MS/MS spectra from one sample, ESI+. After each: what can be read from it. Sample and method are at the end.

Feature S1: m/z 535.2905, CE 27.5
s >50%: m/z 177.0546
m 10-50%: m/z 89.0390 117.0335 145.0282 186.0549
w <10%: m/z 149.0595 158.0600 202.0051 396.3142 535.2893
Fragments with one fitting formula: 158.0600 C10H8NO+, 117.0335 C8H5O+, 89.0390 C7H5+. No formula scored well. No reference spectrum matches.

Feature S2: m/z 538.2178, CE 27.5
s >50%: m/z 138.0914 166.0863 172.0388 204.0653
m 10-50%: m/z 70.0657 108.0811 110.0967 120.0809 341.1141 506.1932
C28H32N3O8+; most likely C28H31N3O8 as [M+H]+. No structure assigned.
Peaks: 70.0657 = C4H8N+; 108.0811 = C7H10N+; 110.0967 = C7H12N+; 120.0809 = C8H10N+; 138.0914 = C8H12NO+; 166.0863 = C9H12NO2+; 172.0388 = C10H6NO2+; 204.0653 = C11H10NO3+; 341.1141 = C18H17N2O5+; 506.1932 = C27H28N3O7+

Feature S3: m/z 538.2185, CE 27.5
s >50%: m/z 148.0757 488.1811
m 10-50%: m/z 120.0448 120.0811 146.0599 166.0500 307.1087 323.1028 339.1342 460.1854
Fragments with one fitting formula: 166.0500 C8H8NO3+, 148.0757 C9H10NO+, 146.0599 C9H8NO+, 120.0811 C8H10N+. Often a marker: 120.0811 (phenylalanine immonium); isomers are possible. No formula scored well. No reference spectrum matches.

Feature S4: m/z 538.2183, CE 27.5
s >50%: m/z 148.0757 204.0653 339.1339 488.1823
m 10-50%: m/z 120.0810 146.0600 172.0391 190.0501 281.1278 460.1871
Fragments with one fitting formula: 148.0757 C9H10NO+, 146.0600 C9H8NO+, 120.0810 C8H10N+. Often a marker: 120.0810 (phenylalanine immonium); isomers are possible. No formula scored well. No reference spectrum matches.

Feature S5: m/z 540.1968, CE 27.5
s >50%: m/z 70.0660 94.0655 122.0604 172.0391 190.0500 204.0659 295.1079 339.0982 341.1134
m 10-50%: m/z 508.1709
Mass differences fit CH4O to 508.1709. Fragments with one fitting formula: 122.0604 C7H8NO+, 94.0655 C6H8N+. No formula scored well. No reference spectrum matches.

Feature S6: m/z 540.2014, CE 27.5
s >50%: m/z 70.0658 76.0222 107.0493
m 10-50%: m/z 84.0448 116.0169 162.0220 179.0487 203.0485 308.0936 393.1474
Fragments with one fitting formula: 107.0493 C7H7O+, 84.0448 C4H6NO+, 70.0658 C4H8N+. Often a marker: 84.0448 (glutamate or glutamine fragment), 70.0658 (proline immonium); isomers are possible. Formula candidates: C24H34N3O9S+ (90% of fragment height). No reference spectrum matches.

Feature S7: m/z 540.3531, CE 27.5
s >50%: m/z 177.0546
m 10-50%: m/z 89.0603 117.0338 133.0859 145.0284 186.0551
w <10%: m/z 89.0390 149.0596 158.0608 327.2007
Tentative composition C29H50NO8+.
Peaks: 89.0390 = C7H5+; 117.0338 = C8H5O+; 145.0284 = C9H5O2+; 149.0596 = C9H9O2+; 158.0608 = C10H8NO+; 177.0546 = C10H9O3+; 186.0551 = C11H8NO2+

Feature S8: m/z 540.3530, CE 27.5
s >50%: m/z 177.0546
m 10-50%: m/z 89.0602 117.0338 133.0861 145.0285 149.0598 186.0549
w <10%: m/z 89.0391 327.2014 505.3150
Tentative composition C29H50NO8+.
Peaks: 89.0391 = C7H5+; 117.0338 = C8H5O+; 145.0285 = C9H5O2+; 149.0598 = C9H9O2+; 177.0546 = C10H9O3+; 186.0549 = C11H8NO2+; 327.2014 = C14H31O8+

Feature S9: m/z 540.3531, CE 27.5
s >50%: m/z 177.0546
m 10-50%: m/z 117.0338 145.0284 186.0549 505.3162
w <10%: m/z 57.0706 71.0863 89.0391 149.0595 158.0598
Tentative composition C29H50NO8+.
Peaks: 57.0706 = C4H9+; 89.0391 = C7H5+; 117.0338 = C8H5O+; 145.0284 = C9H5O2+; 149.0595 = C9H9O2+; 158.0598 = C10H8NO+; 177.0546 = C10H9O3+; 186.0549 = C11H8NO2+; 505.3162 = C29H45O7+

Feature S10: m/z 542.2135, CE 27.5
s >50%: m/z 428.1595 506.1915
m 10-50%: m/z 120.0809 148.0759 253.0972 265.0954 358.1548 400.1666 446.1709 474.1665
Fragments with one fitting formula: 120.0809 C8H10N+. Often a marker: 120.0809 (phenylalanine immonium); isomers are possible. No formula scored well. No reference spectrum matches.

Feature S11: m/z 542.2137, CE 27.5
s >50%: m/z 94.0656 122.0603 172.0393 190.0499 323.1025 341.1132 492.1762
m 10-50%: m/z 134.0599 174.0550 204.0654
Fragments with one fitting formula: 134.0599 C8H8NO+, 122.0603 C7H8NO+, 94.0656 C6H8N+. Formula candidates: C27H32N3O9+ (100% of fragment height). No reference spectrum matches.

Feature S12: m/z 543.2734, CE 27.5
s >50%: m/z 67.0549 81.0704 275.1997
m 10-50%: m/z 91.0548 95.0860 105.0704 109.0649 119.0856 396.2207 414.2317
Mass differences fit C5H7NO3 to 414.2317. Fragments with one fitting formula: 119.0856 C9H11+, 109.0649 C7H9O+, 105.0704 C8H9+, 95.0860 C7H11+, 91.0548 C7H7+, 81.0704 C6H9+, 67.0549 C5H7+. Often a marker: 91.0548 (benzyl or tropylium); isomers are possible. No formula scored well. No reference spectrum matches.

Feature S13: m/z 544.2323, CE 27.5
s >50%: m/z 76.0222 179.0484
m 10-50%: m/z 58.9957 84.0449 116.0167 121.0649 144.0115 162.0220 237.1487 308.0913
C24H38N3O9S+; most likely C24H37N3O9S as [M+H]+. No structure assigned. Class: Carboxylic acids and derivatives.
Peaks: 58.9957 = C2H3S+; 76.0222 = C2H6NS+; 84.0449 = C4H6NO+; 116.0167 = C4H6NOS+; 121.0649 = C8H9O+; 144.0115 = C5H6NO2S+; 162.0220 = C5H8NO3S+; 237.1487 = C14H21O3+; 308.0913 = C10H18N3O6S+

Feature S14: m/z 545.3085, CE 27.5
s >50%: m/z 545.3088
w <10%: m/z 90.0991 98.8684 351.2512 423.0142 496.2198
Tentative composition C29H46NaO8+.

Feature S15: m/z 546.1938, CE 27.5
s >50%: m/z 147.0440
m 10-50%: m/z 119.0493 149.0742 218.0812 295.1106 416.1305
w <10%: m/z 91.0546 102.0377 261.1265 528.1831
C23H36N3O8S2+; most likely C23H35N3O8S2 as [M+H]+. No structure assigned.
Chance of each structure for C23H35N3O8S2 [M+H]+: CC(C)(CO)C(O)C(=O)NCCC(=O)NCCSC(=O)CC(SCC(N)C(=O)O)c1ccc(O)cc1 (in silico) 13%; something else 87%
Peaks: 91.0546 = C7H7+; 119.0493 = C8H7O+; 147.0440 = C9H7O2+; 149.0742 = C5H13N2OS+; 218.0812 = C12H12NO3+; 295.1106 = C20H13N3+•; 528.1831 = C23H34N3O7S2+

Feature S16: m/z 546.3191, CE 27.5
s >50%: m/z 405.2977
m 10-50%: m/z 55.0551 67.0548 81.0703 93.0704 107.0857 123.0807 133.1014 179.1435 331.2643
Composition C27H49NO8P+; not identified further. Class: Glycerophospholipids.
Peaks: 55.0551 = C4H7+; 67.0548 = C5H7+; 81.0703 = C6H9+; 93.0704 = C7H9+; 107.0857 = C8H11+; 123.0807 = C8H11O+; 133.1014 = C10H13+; 179.1435 = C12H19O+; 331.2643 = C22H35O2+

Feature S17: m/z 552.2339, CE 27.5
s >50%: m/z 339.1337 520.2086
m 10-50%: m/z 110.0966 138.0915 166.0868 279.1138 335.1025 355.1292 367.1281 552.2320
C29H34N3O8+; most likely C29H33N3O8 as [M+H]+. No structure assigned.
Peaks: 110.0966 = C7H12N+; 138.0915 = C8H12NO+; 166.0868 = C9H12NO2+; 279.1138 = C17H15N2O2+; 335.1025 = C19H15N2O4+; 355.1292 = C19H19N2O5+; 367.1281 = C17H21NO8+•; 520.2086 = C28H30N3O7+; 552.2320 = precursor

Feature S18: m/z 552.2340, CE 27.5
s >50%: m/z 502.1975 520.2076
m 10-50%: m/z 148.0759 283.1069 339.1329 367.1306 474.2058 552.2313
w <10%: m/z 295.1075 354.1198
No formula scored well. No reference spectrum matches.

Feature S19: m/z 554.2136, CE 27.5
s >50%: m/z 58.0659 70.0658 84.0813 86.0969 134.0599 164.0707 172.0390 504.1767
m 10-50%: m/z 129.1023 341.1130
Fragments with one fitting formula: 134.0599 C8H8NO+, 129.1023 C6H13N2O+, 86.0969 C5H12N+, 84.0813 C5H10N+, 70.0658 C4H8N+. Often a marker: 86.0969 (leucine or isoleucine immonium), 84.0813 (lysine or pipecolate immonium), 70.0658 (proline immonium); isomers are possible. No formula scored well. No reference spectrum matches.

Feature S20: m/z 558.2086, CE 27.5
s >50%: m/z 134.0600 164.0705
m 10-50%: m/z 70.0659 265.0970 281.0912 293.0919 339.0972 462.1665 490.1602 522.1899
Mass differences fit 2 H2O to 522.1899. Fragments with one fitting formula: 134.0600 C8H8NO+. No formula scored well. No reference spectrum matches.

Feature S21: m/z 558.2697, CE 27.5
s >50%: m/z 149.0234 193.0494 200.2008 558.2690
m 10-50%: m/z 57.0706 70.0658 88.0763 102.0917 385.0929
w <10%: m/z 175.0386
Formula candidates: C30H40NO9+ (84% of fragment height). Under C30H40NO9+: peaks explained: 385.0929 C20H17O8+, 200.2008 C12H26NO+, 193.0494 C10H9O4+, 175.0386 C10H7O3+, 149.0234 C8H5O3+, 57.0706 C4H9+. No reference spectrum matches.

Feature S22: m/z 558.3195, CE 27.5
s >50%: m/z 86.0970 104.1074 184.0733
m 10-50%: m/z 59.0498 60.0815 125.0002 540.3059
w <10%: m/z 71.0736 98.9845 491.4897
Tentatively the lipid LPC 20:5;O (C28H48NO8P, [M+H]+).
Peaks: 59.0498 = C3H7O+; 60.0815 = C3H10N+; 86.0970 = C5H12N+; 98.9845 = H4O4P+; 104.1074 = C5H14NO+; 125.0002 = C2H6O4P+; 184.0733 = C5H15NO4P+

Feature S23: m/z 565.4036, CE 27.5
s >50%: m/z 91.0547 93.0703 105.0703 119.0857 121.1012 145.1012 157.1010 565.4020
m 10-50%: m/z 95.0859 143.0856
Formula candidates: C40H53O2+ (91% of fragment height). Top candidate: [M+H]+ of C40H52O2. Under C40H53O2+: main product ions: 157.1010 C12H13+, 145.1012 C11H13+, 143.0856 C11H11+, 121.1012 C9H13+, 119.0857 C9H11+, 105.0703 C8H9+, 95.0859 C7H11+, 93.0703 C7H9+, 91.0547 C7H7+. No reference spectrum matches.

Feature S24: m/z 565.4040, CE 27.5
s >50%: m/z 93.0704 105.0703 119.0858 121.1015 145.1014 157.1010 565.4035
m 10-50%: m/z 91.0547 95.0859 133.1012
[M+H]+ of C40H52O2; a weak lead is CC(C#CC1=C(C)CC(O)CC1(C)C)=CC=CC(C)=CC=CC=C(C)C=CC=C(C)C#CC1C(C)=CC(O)CC1(C)C or something close to it. Class: Prenol lipids.
Chance of each structure: violaxanthin, CC(C=CC=C(C)C=CC12OC1(C)CC(O)CC2(C)C)=CC=CC=C(C)C=CC=C(C)C=CC12OC1(C)CC(O)CC2(C)C as [M+H-2H2O]+ 5%; CC(C#CC1=C(C)CC(O)CC1(C)C)=CC=CC(C)=CC=CC=C(C)C=CC=C(C)C#CC1C(C)=CC(O)CC1(C)C as [M+H]+ 5%; something else 90%
Peaks: 91.0547 = C7H7+; 93.0704 = C7H9+; 95.0859 = C7H11+; 105.0703 = C8H9+; 119.0858 = C9H11+; 121.1015 = C9H13+; 133.1012 = C10H13+; 145.1014 = C11H13+; 157.1010 = C12H13+; 565.4035 = precursor

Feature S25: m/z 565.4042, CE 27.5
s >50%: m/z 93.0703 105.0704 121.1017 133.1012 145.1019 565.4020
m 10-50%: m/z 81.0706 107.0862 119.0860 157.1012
Formula candidates: C40H53O2+ (88% of fragment height). Top candidate: [M+H]+ of C40H52O2. Under C40H53O2+: fragment formulas: 157.1012 C12H13+, 145.1019 C11H13+, 133.1012 C10H13+, 121.1017 C9H13+, 119.0860 C9H11+, 107.0862 C8H11+, 105.0704 C8H9+, 93.0703 C7H9+, 81.0706 C6H9+. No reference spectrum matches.

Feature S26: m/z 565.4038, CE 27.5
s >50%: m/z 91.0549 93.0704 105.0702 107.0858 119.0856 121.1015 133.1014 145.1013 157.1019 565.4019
Fragments with one fitting formula: 157.1019 C12H13+, 145.1013 C11H13+, 133.1014 C10H13+, 121.1015 C9H13+, 119.0856 C9H11+, 107.0858 C8H11+, 105.0702 C8H9+, 93.0704 C7H9+, 91.0549 C7H7+. Often a marker: 91.0549 (benzyl or tropylium); isomers are possible. No formula scored well. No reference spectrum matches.

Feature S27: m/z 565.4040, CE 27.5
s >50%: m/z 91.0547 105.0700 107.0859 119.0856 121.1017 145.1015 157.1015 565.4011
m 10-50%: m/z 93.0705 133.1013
Formula candidates: C40H53O2+ (92% of fragment height); C32H57N2O4S+ (96% of fragment height). Top candidate: [M+H]+ of C40H52O2. Under C40H53O2+: peaks explained: 157.1015 C12H13+, 145.1015 C11H13+, 133.1013 C10H13+, 121.1017 C9H13+, 119.0856 C9H11+, 107.0859 C8H11+, 105.0700 C8H9+, 93.0705 C7H9+, 91.0547 C7H7+. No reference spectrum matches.

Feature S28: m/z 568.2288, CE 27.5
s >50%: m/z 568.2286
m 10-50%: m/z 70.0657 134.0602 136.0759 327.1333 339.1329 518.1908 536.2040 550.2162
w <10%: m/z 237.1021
Mass differences fit CH4O to 536.2040. Fragments with one fitting formula: 136.0759 C8H10NO+, 70.0657 C4H8N+. Often a marker: 136.0759 (tyrosine immonium), 70.0657 (proline immonium); isomers are possible. No formula scored well. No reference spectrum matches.

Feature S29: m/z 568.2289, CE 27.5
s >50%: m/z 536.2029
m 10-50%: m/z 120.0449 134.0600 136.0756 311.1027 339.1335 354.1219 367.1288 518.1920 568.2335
Fragments with one fitting formula: 136.0756 C8H10NO+, 134.0600 C8H8NO+. Often a marker: 136.0756 (tyrosine immonium); isomers are possible. No formula scored well. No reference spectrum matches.

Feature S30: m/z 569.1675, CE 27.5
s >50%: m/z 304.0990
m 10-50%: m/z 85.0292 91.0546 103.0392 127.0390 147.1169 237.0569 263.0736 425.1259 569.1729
Fragments with one fitting formula: 147.1169 C11H15+, 127.0390 C6H7O3+, 103.0392 C4H7O3+, 91.0546 C7H7+, 85.0292 C4H5O2+. Formula candidates: C25H30N4NaO8S+ (87% of fragment height). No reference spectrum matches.

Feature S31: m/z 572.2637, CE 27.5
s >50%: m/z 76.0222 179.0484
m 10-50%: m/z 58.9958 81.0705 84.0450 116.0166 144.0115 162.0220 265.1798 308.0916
C26H42N3O9S+; most likely C26H41N3O9S as [M+H]+. No structure assigned. Class: Carboxylic acids and derivatives.
Peaks: 58.9958 = C2H3S+; 76.0222 = C2H6NS+; 81.0705 = C6H9+; 84.0450 = C4H6NO+; 116.0166 = C4H6NOS+; 144.0115 = C5H6NO2S+; 162.0220 = C5H8NO3S+; 179.0484 = C5H11N2O3S+; 265.1798 = C16H25O3+

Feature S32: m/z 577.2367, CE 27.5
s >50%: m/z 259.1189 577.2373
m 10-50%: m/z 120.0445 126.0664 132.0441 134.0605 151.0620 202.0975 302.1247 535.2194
Fragments with one fitting formula: 151.0620 C6H7N4O+, 126.0664 C5H8N3O+. No formula scored well. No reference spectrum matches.

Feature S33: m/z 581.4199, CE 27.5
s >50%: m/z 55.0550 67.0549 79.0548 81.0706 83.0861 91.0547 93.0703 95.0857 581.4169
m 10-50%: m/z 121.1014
Formula candidates: C37H57O5+ (77% of fragment height). Under C37H57O5+: peaks explained: 121.1014 C9H13+, 95.0857 C7H11+, 93.0703 C7H9+, 91.0547 C7H7+, 83.0861 C6H11+, 81.0706 C6H9+, 79.0548 C6H7+, 67.0549 C5H7+, 55.0550 C4H7+. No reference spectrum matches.

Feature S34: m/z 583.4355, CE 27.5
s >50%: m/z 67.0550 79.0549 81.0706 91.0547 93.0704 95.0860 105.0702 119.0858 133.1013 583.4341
Tentative composition C37H59O5+.
Peaks: 67.0550 = C5H7+; 79.0549 = C6H7+; 81.0706 = C6H9+; 91.0547 = C7H7+; 93.0704 = C7H9+; 95.0860 = C7H11+; 105.0702 = C8H9+; 119.0858 = C9H11+; 133.1013 = C10H13+; 583.4341 = precursor

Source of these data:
Organism listed for the study: Marchantia polymorpha
Mass spectrometer: Q Exactive
Dataset: Reference metabolome of Marchantia polymorpha, several tissues, redundant spectra removed
